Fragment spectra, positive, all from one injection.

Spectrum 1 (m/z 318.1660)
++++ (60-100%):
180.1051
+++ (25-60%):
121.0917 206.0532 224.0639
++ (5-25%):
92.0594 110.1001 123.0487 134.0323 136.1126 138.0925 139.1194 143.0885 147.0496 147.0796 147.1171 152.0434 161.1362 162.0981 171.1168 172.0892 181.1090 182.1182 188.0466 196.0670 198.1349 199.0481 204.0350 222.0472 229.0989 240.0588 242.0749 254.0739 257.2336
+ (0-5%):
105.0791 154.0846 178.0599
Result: Fragments with one fitting formula: 171.1168 C13H15+, 147.1171 C11H15+, 136.1126 C9H14N+. Retention 449 s.

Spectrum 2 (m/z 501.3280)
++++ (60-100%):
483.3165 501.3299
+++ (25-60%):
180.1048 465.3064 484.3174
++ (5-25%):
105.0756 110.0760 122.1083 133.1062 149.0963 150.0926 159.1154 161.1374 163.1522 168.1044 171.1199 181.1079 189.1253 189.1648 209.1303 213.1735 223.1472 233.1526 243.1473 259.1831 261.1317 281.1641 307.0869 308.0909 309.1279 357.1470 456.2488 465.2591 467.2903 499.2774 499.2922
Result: Losses from the precursor: H2O to 483.3165, 2 H2O to 465.3064. Retention 460 s.

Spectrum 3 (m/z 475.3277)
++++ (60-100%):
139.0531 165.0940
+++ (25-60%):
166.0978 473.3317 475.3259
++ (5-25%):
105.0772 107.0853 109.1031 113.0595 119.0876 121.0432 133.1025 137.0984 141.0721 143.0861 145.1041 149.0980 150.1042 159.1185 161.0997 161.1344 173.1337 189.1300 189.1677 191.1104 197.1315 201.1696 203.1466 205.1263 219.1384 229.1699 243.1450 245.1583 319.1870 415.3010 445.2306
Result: Fragments with one fitting formula: 143.0861 C11H11+, 107.0853 C8H11+. Retention 483 s.

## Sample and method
The study covers: Homo sapiens, Rattus norvegicus
Acquired on: maXis
Preparation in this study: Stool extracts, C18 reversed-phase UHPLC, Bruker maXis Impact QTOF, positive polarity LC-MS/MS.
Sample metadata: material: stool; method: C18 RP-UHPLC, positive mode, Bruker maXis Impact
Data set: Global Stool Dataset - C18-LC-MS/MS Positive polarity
Tags: Stool
Accession: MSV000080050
